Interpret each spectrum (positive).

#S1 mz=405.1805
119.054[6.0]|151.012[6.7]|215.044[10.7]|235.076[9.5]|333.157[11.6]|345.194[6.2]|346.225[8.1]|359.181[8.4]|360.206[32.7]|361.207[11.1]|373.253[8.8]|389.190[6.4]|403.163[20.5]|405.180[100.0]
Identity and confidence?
Tentative composition C24H25N2O4+. This scan alone may not settle the call. Observed at 0.7 min.

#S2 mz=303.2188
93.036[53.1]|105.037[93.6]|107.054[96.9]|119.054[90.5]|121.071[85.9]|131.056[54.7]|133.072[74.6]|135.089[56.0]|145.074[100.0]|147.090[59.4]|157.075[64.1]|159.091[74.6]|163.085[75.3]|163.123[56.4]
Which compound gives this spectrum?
Small ions: 163.123 C10H15N2+. Observed at 0.7 min.

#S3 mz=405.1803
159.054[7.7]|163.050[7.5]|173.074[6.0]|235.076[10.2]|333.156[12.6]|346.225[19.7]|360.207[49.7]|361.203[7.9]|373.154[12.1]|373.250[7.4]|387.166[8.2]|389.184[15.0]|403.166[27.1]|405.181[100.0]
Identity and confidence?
Tentative composition C24H25N2O4+. This scan alone may not settle the call. Observed at 0.7 min.

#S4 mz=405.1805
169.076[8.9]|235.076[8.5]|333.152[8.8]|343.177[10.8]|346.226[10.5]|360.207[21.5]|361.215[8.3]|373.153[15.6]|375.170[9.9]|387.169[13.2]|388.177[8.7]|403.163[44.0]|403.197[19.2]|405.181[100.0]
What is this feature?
Tentative composition C24H25N2O4+. This scan alone may not settle the call. Observed at 0.8 min.

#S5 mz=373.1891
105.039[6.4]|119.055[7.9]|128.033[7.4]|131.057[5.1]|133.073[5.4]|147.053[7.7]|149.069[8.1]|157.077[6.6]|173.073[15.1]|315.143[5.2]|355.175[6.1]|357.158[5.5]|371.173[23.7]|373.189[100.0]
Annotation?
Small ions: 157.077 C10H9N2+. Observed at 0.8 min.

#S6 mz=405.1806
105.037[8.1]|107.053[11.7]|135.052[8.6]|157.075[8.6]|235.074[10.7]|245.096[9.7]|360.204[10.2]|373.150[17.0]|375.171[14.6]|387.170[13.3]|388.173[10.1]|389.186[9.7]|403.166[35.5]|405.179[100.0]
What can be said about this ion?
Tentative composition C24H25N2O4+. This scan alone may not settle the call. Observed at 0.8 min.

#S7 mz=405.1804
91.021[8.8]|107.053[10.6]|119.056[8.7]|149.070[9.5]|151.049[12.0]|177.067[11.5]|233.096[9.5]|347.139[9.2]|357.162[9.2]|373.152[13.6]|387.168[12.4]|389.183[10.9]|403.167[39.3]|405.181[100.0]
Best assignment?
Tentative composition C24H25N2O4+. This scan alone may not settle the call. Observed at 0.8 min.

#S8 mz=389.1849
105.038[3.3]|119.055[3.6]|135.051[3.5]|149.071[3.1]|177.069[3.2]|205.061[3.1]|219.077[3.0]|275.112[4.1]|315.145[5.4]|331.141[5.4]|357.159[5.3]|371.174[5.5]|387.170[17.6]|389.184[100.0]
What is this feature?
Losses from the precursor: H2O to 371.174. Observed at 0.8 min.

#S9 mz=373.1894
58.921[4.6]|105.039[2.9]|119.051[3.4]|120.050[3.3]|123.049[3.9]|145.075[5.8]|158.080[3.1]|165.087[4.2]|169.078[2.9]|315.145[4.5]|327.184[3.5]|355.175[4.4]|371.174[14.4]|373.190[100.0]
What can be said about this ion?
Losses from the precursor: CH2O2 to 327.184. Observed at 0.8 min.

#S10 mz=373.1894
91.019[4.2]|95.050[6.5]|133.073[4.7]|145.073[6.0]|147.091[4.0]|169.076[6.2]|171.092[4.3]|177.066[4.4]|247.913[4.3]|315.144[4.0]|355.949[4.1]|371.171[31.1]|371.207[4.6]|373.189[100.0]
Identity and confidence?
No confident match or formula. Observed at 0.9 min.

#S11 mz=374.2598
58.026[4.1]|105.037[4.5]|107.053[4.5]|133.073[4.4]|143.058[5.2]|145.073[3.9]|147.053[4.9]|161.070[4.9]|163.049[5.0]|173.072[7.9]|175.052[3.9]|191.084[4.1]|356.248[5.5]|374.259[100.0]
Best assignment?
Losses from the precursor: H2O to 356.248. Observed at 1.0 min.

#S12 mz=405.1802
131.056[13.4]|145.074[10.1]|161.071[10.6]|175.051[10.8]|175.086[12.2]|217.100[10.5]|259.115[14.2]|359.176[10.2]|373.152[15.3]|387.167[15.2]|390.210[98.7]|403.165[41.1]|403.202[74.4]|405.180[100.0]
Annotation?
Tentative composition C24H25N2O4+. This scan alone may not settle the call. Observed at 1.0 min.

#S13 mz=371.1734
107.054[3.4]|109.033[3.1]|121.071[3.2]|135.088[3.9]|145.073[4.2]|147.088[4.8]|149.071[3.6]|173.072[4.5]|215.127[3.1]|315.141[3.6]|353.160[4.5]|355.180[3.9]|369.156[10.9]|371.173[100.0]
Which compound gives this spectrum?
Unassigned. Observed at 1.1 min.

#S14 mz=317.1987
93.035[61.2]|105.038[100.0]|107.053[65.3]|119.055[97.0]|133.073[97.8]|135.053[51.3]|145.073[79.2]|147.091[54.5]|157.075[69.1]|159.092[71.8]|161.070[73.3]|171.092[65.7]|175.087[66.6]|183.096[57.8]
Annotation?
Small ions: 171.092 C11H11N2+, 157.075 C10H9N2+. Observed at 1.1 min.

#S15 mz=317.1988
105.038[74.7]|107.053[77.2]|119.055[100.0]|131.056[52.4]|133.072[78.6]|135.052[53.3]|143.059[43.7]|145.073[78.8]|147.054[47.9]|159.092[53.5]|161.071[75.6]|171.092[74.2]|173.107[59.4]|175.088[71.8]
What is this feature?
Small ions: 173.107 C11H13N2+, 171.092 C11H11N2+. Observed at 1.2 min.

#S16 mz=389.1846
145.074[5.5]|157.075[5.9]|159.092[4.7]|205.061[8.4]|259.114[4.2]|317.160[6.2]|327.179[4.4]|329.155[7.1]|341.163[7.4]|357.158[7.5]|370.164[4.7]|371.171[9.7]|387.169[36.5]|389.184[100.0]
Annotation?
Losses from the precursor: CH4O to 357.158. Observed at 1.2 min.

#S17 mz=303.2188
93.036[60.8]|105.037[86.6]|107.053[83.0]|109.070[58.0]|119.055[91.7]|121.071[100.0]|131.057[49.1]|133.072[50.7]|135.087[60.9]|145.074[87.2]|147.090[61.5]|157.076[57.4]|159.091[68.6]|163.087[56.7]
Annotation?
Small ions: 157.076 C10H9N2+. Observed at 1.3 min.

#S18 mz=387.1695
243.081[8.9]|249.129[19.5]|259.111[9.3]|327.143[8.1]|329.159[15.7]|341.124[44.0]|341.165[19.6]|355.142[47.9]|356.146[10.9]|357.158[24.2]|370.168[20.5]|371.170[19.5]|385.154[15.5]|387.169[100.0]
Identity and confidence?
Losses from the precursor: CH2O to 357.158, CH4O to 355.142. Observed at 1.3 min.

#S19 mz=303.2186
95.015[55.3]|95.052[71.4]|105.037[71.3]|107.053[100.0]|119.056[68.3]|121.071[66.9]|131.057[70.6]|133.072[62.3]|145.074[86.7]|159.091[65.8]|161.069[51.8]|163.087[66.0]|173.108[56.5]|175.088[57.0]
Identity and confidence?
Small ions: 173.108 C11H13N2+. Observed at 1.3 min.

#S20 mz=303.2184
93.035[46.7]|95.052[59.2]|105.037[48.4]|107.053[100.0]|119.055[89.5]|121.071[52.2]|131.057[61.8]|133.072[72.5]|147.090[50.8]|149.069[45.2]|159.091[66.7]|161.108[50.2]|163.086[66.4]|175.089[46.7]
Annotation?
Small ions: 161.108 C10H13N2+. Observed at 1.3 min.

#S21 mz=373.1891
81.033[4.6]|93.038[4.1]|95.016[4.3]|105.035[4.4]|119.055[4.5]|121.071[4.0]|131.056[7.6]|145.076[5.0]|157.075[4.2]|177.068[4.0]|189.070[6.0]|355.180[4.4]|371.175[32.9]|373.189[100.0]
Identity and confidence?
Small ions: 81.033 C5H5O+. Observed at 1.4 min.

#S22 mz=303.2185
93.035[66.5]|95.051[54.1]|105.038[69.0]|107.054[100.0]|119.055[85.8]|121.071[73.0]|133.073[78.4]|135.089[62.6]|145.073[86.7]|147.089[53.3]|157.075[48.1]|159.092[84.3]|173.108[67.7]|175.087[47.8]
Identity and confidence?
Small ions: 173.108 C11H13N2+. Observed at 1.4 min.

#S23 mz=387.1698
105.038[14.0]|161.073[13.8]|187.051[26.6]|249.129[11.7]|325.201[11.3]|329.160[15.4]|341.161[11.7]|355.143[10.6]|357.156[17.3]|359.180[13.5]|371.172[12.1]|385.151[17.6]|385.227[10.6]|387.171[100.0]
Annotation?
Losses from the precursor: CH4O to 355.143. Observed at 1.4 min.

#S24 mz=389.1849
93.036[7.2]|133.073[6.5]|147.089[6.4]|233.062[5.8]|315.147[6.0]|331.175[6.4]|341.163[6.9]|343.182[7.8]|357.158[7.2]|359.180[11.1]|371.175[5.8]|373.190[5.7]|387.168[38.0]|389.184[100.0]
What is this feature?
Tentative composition C19H26ClN6O+. This scan alone may not settle the call. Observed at 1.4 min.

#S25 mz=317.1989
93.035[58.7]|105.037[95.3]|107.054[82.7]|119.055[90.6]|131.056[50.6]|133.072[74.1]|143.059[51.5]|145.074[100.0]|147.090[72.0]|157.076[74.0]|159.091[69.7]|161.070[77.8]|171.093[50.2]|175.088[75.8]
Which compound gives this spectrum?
Small ions: 157.076 C10H9N2+. Observed at 1.4 min.

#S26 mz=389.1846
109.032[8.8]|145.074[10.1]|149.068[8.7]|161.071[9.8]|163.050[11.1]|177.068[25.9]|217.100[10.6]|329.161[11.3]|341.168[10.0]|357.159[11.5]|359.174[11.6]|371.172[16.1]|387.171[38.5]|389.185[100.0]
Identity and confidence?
Tentative composition C19H26ClN6O+. This scan alone may not settle the call. Observed at 1.4 min.

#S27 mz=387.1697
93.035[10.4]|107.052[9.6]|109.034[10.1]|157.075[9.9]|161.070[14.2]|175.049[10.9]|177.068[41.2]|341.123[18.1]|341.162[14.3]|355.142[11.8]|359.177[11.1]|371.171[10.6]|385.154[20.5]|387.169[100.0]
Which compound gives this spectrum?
Losses from the precursor: CH4O to 355.142. Small ions: 157.075 C10H9N2+. Observed at 1.5 min.

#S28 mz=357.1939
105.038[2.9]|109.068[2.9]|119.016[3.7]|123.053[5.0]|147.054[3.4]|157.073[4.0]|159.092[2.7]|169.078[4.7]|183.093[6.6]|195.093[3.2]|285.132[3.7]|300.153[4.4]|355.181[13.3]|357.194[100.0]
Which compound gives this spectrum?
Unknown. Observed at 1.5 min.

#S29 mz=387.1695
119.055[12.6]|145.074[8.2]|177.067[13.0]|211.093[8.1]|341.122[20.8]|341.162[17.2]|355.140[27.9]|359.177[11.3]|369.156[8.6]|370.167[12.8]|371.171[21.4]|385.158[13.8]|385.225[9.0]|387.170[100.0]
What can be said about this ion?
Tentative composition C24H23N2O3+. This scan alone may not settle the call. Observed at 1.5 min.

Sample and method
Species: Sarcophyton glaucum
MS platform: maXis
Genotype: clade D
Method: C18 reverse phase, ESI positive, maXis
Extract: dichloromethane-methanol (1:1)
Latitude and longitude as deposited: 7.08 N, 134.26 E
Material: soft coral tissue, dried
Title: Sarcophyton coral samples from Palau
MassIVE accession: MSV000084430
